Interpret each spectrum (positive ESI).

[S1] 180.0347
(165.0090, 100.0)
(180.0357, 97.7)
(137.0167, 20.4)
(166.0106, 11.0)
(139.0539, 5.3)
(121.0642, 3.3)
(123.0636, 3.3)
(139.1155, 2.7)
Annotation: Unknown. tR 2.6 min.

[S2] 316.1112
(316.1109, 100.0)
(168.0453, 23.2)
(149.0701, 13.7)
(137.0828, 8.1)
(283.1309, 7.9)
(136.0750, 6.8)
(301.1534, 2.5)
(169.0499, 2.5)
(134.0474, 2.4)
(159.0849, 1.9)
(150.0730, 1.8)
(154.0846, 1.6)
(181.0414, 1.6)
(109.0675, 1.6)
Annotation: Tentative composition C16H18N3O2S+. This scan alone may not settle the call. Estimated probability 0.83. tR 2.6 min.
Peak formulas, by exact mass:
316.1109 precursor
283.1309 C16H17N3O2+•
181.0414 C8H9N2OS+
154.0846 C8H12NO2+
149.0701 C8H9N2O+
137.0828 C8H11NO+•
136.0750 C8H10NO+
134.0474 C7H6N2O+•

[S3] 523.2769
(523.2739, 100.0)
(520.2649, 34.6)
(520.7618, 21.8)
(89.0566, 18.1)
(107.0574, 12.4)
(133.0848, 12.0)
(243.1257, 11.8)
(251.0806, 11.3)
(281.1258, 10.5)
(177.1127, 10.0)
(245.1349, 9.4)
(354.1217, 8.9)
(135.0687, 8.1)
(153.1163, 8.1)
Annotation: Unassigned. tR 2.6 min.

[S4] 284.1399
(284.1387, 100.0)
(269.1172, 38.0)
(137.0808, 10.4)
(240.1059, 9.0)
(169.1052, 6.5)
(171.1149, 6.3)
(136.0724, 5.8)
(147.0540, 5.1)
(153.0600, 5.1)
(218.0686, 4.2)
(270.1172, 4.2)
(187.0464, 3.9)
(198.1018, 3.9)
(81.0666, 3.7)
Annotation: Tentative composition C16H18N3O2+. tR 2.8 min.

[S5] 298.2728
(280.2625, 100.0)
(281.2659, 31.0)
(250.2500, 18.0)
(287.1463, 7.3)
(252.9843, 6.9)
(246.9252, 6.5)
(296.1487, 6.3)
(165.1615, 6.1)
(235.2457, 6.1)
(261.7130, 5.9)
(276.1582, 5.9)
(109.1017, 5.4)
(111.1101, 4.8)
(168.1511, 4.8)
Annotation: C18H36NO2+; most likely C18H35NO2 as [M+H]+. No structure assigned. Estimated probability 0.79. tR 4.1 min.
Peak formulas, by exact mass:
280.2625 C18H34NO+

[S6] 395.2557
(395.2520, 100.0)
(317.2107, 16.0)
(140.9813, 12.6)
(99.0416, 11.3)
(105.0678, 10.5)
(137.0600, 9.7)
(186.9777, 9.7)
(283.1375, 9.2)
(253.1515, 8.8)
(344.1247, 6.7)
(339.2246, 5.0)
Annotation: Ion formula C24H36NaO3+; adduct and structure open. Another ion of the same compound would help confirm this. tR 5.6 min.

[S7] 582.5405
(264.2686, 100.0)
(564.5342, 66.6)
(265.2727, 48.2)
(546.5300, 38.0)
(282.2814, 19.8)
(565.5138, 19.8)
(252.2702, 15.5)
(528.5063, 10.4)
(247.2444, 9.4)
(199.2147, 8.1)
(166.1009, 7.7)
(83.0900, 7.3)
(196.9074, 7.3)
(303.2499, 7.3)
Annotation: C36H72NO4+; most likely C36H71NO4 as [M+H]+. No structure assigned. This scan alone may not settle the call. Estimated probability 0.90. tR 8.4 min.
Peak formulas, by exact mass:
565.5138 C36H69O4+
564.5342 C36H70NO3+
303.2499 C17H35O4+
264.2686 C18H34N+

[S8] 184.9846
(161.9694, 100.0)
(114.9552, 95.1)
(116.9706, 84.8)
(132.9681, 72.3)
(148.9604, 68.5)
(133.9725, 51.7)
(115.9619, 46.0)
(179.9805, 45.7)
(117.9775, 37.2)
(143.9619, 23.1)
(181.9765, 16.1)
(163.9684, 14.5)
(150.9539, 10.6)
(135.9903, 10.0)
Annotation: Likely inorganic or metal-containing ion. Estimated probability 0.80. tR 10.0 min.

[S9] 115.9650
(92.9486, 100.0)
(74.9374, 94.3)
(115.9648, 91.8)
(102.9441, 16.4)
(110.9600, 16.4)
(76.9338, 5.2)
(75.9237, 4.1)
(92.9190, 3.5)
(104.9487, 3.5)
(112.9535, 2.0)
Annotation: Likely inorganic or metal-containing ion. Estimated probability 0.80. tR 10.0 min.

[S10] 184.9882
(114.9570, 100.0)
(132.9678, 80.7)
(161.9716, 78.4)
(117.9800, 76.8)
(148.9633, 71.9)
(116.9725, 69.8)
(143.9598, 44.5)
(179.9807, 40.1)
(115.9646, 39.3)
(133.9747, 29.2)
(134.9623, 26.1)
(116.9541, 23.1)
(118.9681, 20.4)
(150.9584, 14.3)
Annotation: Likely inorganic or metal-containing ion. Estimated probability 0.80. tR 10.0 min.

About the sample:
Species: Homo sapiens
Instrument: maXis
Sample: method: reverse phase C18, ESI positive, maXis II; material: feces; clinical group: liver cirrhosis; extract: methanol-water (1:1)
Title: twin study
Accession: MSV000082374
